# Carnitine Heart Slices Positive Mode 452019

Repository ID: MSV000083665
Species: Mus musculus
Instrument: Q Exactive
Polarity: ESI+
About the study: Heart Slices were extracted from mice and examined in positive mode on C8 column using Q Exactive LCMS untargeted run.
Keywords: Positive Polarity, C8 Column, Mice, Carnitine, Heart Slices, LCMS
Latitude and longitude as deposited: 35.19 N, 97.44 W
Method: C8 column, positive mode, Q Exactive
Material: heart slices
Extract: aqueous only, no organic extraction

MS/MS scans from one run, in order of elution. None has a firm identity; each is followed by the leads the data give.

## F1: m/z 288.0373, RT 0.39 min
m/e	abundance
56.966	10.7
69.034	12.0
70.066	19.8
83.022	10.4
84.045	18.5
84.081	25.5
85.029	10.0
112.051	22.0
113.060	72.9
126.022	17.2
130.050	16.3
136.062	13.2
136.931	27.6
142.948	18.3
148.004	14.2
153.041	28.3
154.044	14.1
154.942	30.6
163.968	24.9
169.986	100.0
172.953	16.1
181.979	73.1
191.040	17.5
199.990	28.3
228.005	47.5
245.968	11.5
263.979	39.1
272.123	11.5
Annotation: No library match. Formula: undetermined. Small ions: 130.050 C5H8NO3+, 112.051 C4H6N3O+, 85.029 C4H5O2+, 84.081 C5H10N+, 84.045 C4H6NO+, 70.066 C4H8N+, 69.034 C4H5O+. Possible markers: 84.081 (lysine or pipecolate immonium), 84.045 (glutamate or glutamine fragment), 70.066 (proline immonium).

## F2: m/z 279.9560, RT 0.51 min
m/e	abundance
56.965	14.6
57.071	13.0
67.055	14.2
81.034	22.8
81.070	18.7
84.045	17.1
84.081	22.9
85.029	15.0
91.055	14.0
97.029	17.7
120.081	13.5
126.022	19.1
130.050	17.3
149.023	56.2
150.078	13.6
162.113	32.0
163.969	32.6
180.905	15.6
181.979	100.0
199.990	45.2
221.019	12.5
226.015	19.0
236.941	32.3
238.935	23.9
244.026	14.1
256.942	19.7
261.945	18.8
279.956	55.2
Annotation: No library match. Formula: undetermined. Mass differences fit HPO3 to 199.990, H3PO4 to 181.979. Small ions: 67.055 C5H7+, 57.071 C4H9+.

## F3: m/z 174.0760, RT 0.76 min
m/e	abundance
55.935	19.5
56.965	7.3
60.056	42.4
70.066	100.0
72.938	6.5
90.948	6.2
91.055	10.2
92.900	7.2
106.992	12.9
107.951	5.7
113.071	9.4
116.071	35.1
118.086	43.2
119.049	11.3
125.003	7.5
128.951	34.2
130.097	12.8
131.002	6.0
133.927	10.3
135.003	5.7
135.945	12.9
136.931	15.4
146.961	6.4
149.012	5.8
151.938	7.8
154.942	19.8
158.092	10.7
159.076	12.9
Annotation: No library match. Formula: undetermined. Small ions: 118.086 C5H12NO2+, 116.071 C5H10NO2+, 113.071 C5H9N2O+, 70.066 C4H8N+. Possible markers: 70.066 (proline immonium).

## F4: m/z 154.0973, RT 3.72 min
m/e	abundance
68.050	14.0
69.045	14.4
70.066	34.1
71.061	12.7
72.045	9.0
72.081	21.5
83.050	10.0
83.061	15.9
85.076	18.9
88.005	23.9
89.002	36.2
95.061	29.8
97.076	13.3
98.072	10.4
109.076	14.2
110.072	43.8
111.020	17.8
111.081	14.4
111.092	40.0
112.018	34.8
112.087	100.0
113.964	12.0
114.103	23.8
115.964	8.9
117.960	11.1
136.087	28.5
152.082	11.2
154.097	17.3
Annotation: Likely formula C7H11N3O ([M+H]+, ion C7H12N3O+). Confidence 0.84.
Possible structures for C7H11N3O [M+H]+ (probability): N-Acetylhistamine, CC(=O)NCCc1c[nH]cn1: 0.23 | something else: 0.77
Fragment ions: 68.050: C4H6N+ (C3H6N2O lost) | 69.045: C3H5N2+ (C4H7NO lost) | 70.066: C4H8N+ (C3H4N2O lost) | 71.061: C3H7N2+ (C4H5NO lost) | 72.045: C3H6NO+ (C4H6N2 lost) | 72.081: C4H10N+ (C3H2N2O lost) | 83.050: C5H7O+ (C2H5N3 lost) | 83.061: C4H7N2+ (C3H5NO lost) | 85.076: C4H9N2+ (C3H3NO lost) | 95.061: C5H7N2+ (C2H5NO lost) | 97.076: C5H9N2+ (C2H3NO lost) | 98.072: C4H8N3+ (C3H4O lost) | 109.076: C6H9N2+ (CH3NO lost) | 110.072: C5H8N3+ (C2H4O lost) | 111.092: C6H11N2+ (HNCO lost) | 112.087: C5H10N3+ (C2H2O lost) | 136.087: C7H10N3+ (H2O lost) | 154.097: C7H12N3O+ precursor

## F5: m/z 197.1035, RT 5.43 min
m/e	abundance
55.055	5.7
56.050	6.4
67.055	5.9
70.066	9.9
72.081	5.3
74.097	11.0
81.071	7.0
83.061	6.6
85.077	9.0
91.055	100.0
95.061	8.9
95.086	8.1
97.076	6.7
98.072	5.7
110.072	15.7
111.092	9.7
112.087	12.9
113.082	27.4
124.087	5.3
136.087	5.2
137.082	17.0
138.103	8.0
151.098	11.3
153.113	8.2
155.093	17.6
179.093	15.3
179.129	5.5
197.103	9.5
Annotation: Likely formula C8H12N4O2 ([M+H]+, ion C8H13N4O2+). A better scan would help confirm this. Confidence 0.73.
Fragment ions: 55.055: C4H7+ (C4H6N4O2 lost) | 56.050: C3H6N+ (C5H7N3O2 lost) | 67.055: C5H7+ (C3H6N4O2 lost) | 70.066: C4H8N+ (C4H5N3O2 lost) | 72.081: C4H10N+ (C4H3N3O2 lost) | 81.071: C6H9+ (C2H4N4O2 lost) | 83.061: C4H7N2+ (C4H6N2O2 lost) | 85.077: C4H9N2+ (C4H4N2O2 lost) | 95.061: C5H7N2+ (C3H6N2O2 lost) | 97.076: C5H9N2+ (C3H4N2O2 lost) | 98.072: C4H8N3+ (C4H5NO2 lost) | 110.072: C5H8N3+ (C3H5NO2 lost) | 111.092: C6H11N2+ (C2H2N2O2 lost) | 112.087: C5H10N3+ (C3H3NO2 lost) | 113.082: C4H9N4+ (C4H4O2 lost) | 124.087: C6H10N3+ (C2H3NO2 lost) | 136.087: C7H10N3+ (CH3NO2 lost) | 137.082: C6H9N4+ (C2H4O2 lost) | 138.103: C7H12N3+ (CHNO2 lost) | 151.098: C7H11N4+ (CH2O2 lost) | 153.113: C7H13N4+ (CO2 lost) | 155.093: C6H11N4O+ (C2H2O lost) | 179.093: C8H11N4O+ (H2O lost) | 197.103: C8H13N4O2+ precursor

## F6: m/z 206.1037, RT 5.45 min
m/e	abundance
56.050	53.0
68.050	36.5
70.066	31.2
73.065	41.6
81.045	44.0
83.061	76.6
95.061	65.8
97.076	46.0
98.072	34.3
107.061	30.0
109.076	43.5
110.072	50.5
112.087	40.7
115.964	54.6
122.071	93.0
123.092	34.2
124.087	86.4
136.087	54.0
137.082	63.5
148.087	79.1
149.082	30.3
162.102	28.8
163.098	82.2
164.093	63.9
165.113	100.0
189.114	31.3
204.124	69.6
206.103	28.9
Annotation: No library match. Formula: undetermined. Mass differences fit C2H2O to 164.093, HNCO to 163.098. Small ions: 148.087 C8H10N3+, 136.087 C7H10N3+, 124.087 C6H10N3+, 123.092 C7H11N2+, 122.071 C6H8N3+, 112.087 C5H10N3+, 110.072 C5H8N3+, 109.076 C6H9N2+, 107.061 C6H7N2+, 97.076 C5H9N2+, 95.061 C5H7N2+, 83.061 C4H7N2+, 81.045 C4H5N2+, 73.065 C4H9O+, 70.066 C4H8N+, 68.050 C4H6N+, 56.050 C3H6N+. Possible markers: 110.072 (histidine immonium), 70.066 (proline immonium).

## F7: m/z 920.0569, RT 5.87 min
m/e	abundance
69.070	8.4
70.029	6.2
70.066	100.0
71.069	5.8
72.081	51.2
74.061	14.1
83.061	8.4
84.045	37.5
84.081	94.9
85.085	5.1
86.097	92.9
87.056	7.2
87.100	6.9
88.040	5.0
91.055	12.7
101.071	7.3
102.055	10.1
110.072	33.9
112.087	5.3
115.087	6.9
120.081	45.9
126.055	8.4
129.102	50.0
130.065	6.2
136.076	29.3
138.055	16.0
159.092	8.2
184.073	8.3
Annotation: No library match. Formula: undetermined. Small ions: 159.092 C10H11N2+, 130.065 C9H8N+, 126.055 C6H8NO2+, 120.081 C8H10N+, 115.087 C5H11N2O+, 112.087 C5H10N3+, 110.072 C5H8N3+, 102.055 C4H8NO2+, 101.071 C4H9N2O+, 91.055 C7H7+, 87.056 C3H7N2O+, 86.097 C5H12N+, 84.081 C5H10N+, 84.045 C4H6NO+, 83.061 C4H7N2+, 74.061 C3H8NO+, 72.081 C4H10N+, 70.066 C4H8N+, 70.029 C3H4NO+, 69.070 C5H9+. Possible markers: 120.081 (phenylalanine immonium), 110.072 (histidine immonium), 84.081 (lysine or pipecolate immonium).

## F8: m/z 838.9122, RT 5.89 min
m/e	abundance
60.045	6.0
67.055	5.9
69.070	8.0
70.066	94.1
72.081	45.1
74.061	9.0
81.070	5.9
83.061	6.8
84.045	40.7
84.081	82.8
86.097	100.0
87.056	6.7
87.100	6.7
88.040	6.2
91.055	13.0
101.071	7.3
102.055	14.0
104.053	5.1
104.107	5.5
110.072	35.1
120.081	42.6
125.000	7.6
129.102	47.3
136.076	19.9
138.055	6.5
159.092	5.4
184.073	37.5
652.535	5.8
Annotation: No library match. Formula: undetermined. Small ions: 159.092 C10H11N2+, 120.081 C8H10N+, 110.072 C5H8N3+, 104.107 C5H14NO+, 102.055 C4H8NO2+, 101.071 C4H9N2O+, 91.055 C7H7+, 88.040 C3H6NO2+, 87.056 C3H7N2O+, 86.097 C5H12N+, 84.081 C5H10N+, 84.045 C4H6NO+, 83.061 C4H7N2+, 81.070 C6H9+, 74.061 C3H8NO+, 72.081 C4H10N+, 70.066 C4H8N+, 69.070 C5H9+, 67.055 C5H7+, 60.045 C2H6NO+. Possible markers: 120.081 (phenylalanine immonium), 110.072 (histidine immonium), 84.081 (lysine or pipecolate immonium).

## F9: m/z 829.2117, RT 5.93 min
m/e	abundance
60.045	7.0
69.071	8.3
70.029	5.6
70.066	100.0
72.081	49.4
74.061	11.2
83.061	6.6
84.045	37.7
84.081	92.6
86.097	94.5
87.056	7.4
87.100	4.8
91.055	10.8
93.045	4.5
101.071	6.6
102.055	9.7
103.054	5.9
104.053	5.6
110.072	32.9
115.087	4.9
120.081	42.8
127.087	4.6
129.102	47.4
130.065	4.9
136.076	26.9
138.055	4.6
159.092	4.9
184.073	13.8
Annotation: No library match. Formula: undetermined. Small ions: 120.081 C8H10N+, 110.072 C5H8N3+, 103.054 C8H7+, 102.055 C4H8NO2+, 101.071 C4H9N2O+, 91.055 C7H7+, 87.056 C3H7N2O+, 86.097 C5H12N+, 84.081 C5H10N+, 84.045 C4H6NO+, 83.061 C4H7N2+, 74.061 C3H8NO+, 72.081 C4H10N+, 70.066 C4H8N+, 70.029 C3H4NO+, 69.071 C5H9+, 60.045 C2H6NO+. Possible markers: 120.081 (phenylalanine immonium), 110.072 (histidine immonium), 84.081 (lysine or pipecolate immonium).

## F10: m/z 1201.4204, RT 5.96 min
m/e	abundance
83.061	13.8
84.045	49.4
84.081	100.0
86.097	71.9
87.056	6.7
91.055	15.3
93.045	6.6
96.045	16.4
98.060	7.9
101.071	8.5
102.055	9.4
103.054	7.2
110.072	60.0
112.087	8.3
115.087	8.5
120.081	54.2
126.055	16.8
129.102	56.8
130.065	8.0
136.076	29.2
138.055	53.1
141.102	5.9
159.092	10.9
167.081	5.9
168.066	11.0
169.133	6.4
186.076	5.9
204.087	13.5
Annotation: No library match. Formula: undetermined. Small ions: 159.092 C10H11N2+, 130.065 C9H8N+, 120.081 C8H10N+, 115.087 C5H11N2O+, 112.087 C5H10N3+, 110.072 C5H8N3+, 103.054 C8H7+, 102.055 C4H8NO2+, 101.071 C4H9N2O+, 98.060 C5H8NO+, 96.045 C5H6NO+, 93.045 C5H5N2+, 91.055 C7H7+, 87.056 C3H7N2O+, 86.097 C5H12N+, 84.081 C5H10N+, 84.045 C4H6NO+, 83.061 C4H7N2+. Possible markers: 120.081 (phenylalanine immonium), 110.072 (histidine immonium), 91.055 (benzyl or tropylium).

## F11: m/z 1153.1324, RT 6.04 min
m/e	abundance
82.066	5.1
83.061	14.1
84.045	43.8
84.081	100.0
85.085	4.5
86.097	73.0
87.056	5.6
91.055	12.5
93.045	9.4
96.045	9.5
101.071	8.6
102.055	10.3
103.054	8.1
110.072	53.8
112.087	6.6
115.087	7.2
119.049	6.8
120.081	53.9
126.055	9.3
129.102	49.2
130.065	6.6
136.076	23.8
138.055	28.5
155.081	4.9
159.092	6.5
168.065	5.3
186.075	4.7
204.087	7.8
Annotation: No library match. Formula: undetermined. Small ions: 159.092 C10H11N2+, 130.065 C9H8N+, 120.081 C8H10N+, 115.087 C5H11N2O+, 112.087 C5H10N3+, 110.072 C5H8N3+, 103.054 C8H7+, 102.055 C4H8NO2+, 101.071 C4H9N2O+, 96.045 C5H6NO+, 93.045 C5H5N2+, 91.055 C7H7+, 87.056 C3H7N2O+, 86.097 C5H12N+, 84.081 C5H10N+, 84.045 C4H6NO+, 83.061 C4H7N2+, 82.066 C5H8N+. Possible markers: 120.081 (phenylalanine immonium), 110.072 (histidine immonium), 86.097 (leucine or isoleucine immonium).

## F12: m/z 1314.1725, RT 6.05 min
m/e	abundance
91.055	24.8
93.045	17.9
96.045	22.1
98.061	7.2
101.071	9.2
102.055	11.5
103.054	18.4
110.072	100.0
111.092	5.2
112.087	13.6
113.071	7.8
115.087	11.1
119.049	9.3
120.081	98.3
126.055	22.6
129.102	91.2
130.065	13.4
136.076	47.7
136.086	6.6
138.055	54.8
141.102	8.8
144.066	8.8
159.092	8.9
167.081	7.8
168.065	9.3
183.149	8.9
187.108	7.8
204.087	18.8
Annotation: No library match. Formula: undetermined. Small ions: 159.092 C10H11N2+, 144.066 C6H10NO3+, 130.065 C9H8N+, 120.081 C8H10N+, 115.087 C5H11N2O+, 113.071 C5H9N2O+, 112.087 C5H10N3+, 111.092 C6H11N2+, 110.072 C5H8N3+, 103.054 C8H7+, 102.055 C4H8NO2+, 101.071 C4H9N2O+, 98.061 C5H8NO+, 96.045 C5H6NO+, 93.045 C5H5N2+, 91.055 C7H7+. Possible markers: 120.081 (phenylalanine immonium), 110.072 (histidine immonium), 91.055 (benzyl or tropylium).

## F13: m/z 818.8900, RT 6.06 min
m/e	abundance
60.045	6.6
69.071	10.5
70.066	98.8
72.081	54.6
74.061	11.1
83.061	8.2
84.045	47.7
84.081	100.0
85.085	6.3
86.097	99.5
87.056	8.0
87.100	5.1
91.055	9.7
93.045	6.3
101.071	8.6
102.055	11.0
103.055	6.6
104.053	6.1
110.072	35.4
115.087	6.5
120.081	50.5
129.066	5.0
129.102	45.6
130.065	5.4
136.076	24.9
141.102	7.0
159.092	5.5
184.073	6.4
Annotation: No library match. Formula: undetermined. Small ions: 159.092 C10H11N2+, 130.065 C9H8N+, 129.066 C5H9N2O2+, 120.081 C8H10N+, 115.087 C5H11N2O+, 110.072 C5H8N3+, 103.055 C8H7+, 102.055 C4H8NO2+, 101.071 C4H9N2O+, 93.045 C5H5N2+, 91.055 C7H7+, 87.056 C3H7N2O+, 86.097 C5H12N+, 84.081 C5H10N+, 84.045 C4H6NO+, 83.061 C4H7N2+, 74.061 C3H8NO+, 72.081 C4H10N+, 70.066 C4H8N+, 69.071 C5H9+, 60.045 C2H6NO+. Possible markers: 120.081 (phenylalanine immonium), 110.072 (histidine immonium), 84.081 (lysine or pipecolate immonium).

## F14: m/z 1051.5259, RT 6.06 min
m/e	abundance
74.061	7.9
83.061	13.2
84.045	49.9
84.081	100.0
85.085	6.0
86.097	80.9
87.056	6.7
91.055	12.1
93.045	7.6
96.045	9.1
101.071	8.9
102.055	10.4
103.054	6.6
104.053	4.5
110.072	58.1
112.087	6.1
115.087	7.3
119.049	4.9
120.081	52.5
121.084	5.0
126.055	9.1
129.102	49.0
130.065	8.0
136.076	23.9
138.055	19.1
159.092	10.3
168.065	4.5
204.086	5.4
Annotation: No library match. Formula: undetermined. Small ions: 159.092 C10H11N2+, 130.065 C9H8N+, 126.055 C6H8NO2+, 120.081 C8H10N+, 115.087 C5H11N2O+, 112.087 C5H10N3+, 110.072 C5H8N3+, 103.054 C8H7+, 102.055 C4H8NO2+, 101.071 C4H9N2O+, 96.045 C5H6NO+, 93.045 C5H5N2+, 91.055 C7H7+, 87.056 C3H7N2O+, 86.097 C5H12N+, 84.081 C5H10N+, 84.045 C4H6NO+, 83.061 C4H7N2+, 74.061 C3H8NO+. Possible markers: 120.081 (phenylalanine immonium), 110.072 (histidine immonium), 86.097 (leucine or isoleucine immonium).

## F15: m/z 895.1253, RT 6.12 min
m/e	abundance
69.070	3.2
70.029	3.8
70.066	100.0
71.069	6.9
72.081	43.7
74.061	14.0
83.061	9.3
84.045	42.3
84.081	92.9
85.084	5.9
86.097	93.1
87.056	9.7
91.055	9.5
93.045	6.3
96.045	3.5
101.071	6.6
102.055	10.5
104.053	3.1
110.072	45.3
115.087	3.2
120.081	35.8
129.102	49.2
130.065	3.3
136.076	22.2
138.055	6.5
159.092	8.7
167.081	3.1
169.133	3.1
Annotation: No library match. Formula: undetermined. Small ions: 159.092 C10H11N2+, 120.081 C8H10N+, 110.072 C5H8N3+, 102.055 C4H8NO2+, 101.071 C4H9N2O+, 93.045 C5H5N2+, 91.055 C7H7+, 87.056 C3H7N2O+, 86.097 C5H12N+, 84.081 C5H10N+, 84.045 C4H6NO+, 83.061 C4H7N2+, 74.061 C3H8NO+, 72.081 C4H10N+, 70.066 C4H8N+. Possible markers: 120.081 (phenylalanine immonium), 110.072 (histidine immonium), 86.097 (leucine or isoleucine immonium).

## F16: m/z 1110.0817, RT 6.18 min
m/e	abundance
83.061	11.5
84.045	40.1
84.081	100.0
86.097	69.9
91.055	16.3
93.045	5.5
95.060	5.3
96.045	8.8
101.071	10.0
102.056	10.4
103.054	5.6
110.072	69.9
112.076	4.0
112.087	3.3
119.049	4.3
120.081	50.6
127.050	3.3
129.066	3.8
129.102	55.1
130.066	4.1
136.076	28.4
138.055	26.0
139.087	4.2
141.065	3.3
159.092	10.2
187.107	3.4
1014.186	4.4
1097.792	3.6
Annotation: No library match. Formula: undetermined. Small ions: 159.092 C10H11N2+, 120.081 C8H10N+, 110.072 C5H8N3+, 103.054 C8H7+, 102.056 C4H8NO2+, 101.071 C4H9N2O+, 96.045 C5H6NO+, 95.060 C5H7N2+, 93.045 C5H5N2+, 91.055 C7H7+, 86.097 C5H12N+, 84.081 C5H10N+, 84.045 C4H6NO+, 83.061 C4H7N2+. Possible markers: 120.081 (phenylalanine immonium), 110.072 (histidine immonium), 91.055 (benzyl or tropylium).

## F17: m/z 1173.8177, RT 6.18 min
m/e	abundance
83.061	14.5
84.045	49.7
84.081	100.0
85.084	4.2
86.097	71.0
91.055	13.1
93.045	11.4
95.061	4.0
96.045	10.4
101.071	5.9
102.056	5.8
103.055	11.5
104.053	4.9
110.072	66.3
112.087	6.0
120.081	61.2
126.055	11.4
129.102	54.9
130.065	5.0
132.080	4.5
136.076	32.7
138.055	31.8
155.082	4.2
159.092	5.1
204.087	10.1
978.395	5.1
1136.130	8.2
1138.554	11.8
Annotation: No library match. Formula: undetermined. Small ions: 159.092 C10H11N2+, 130.065 C9H8N+, 120.081 C8H10N+, 112.087 C5H10N3+, 110.072 C5H8N3+, 103.055 C8H7+, 102.056 C4H8NO2+, 101.071 C4H9N2O+, 96.045 C5H6NO+, 93.045 C5H5N2+, 91.055 C7H7+, 86.097 C5H12N+, 84.081 C5H10N+, 84.045 C4H6NO+, 83.061 C4H7N2+. Possible markers: 120.081 (phenylalanine immonium), 110.072 (histidine immonium), 86.097 (leucine or isoleucine immonium).

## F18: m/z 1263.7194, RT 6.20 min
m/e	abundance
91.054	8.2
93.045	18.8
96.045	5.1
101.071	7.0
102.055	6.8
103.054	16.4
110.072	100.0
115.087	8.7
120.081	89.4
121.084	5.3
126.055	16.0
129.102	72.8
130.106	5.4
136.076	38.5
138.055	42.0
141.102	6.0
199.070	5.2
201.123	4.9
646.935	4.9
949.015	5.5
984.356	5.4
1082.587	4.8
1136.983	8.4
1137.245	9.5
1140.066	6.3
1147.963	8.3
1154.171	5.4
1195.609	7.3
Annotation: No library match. Formula: undetermined. Small ions: 138.055 C7H8NO2+, 120.081 C8H10N+, 115.087 C5H11N2O+, 110.072 C5H8N3+, 103.054 C8H7+, 102.055 C4H8NO2+, 101.071 C4H9N2O+, 96.045 C5H6NO+, 93.045 C5H5N2+, 91.054 C7H7+. Possible markers: 120.081 (phenylalanine immonium), 110.072 (histidine immonium).

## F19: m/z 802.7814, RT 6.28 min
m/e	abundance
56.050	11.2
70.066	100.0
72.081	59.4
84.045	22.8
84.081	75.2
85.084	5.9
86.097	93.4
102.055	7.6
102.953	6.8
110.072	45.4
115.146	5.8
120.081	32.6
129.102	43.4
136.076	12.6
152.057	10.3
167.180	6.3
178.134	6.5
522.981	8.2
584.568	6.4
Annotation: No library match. Formula: undetermined. Small ions: 167.180 C12H23+, 120.081 C8H10N+, 110.072 C5H8N3+, 102.055 C4H8NO2+, 86.097 C5H12N+, 84.081 C5H10N+, 84.045 C4H6NO+, 72.081 C4H10N+, 70.066 C4H8N+, 56.050 C3H6N+. Possible markers: 120.081 (phenylalanine immonium), 110.072 (histidine immonium), 86.097 (leucine or isoleucine immonium).
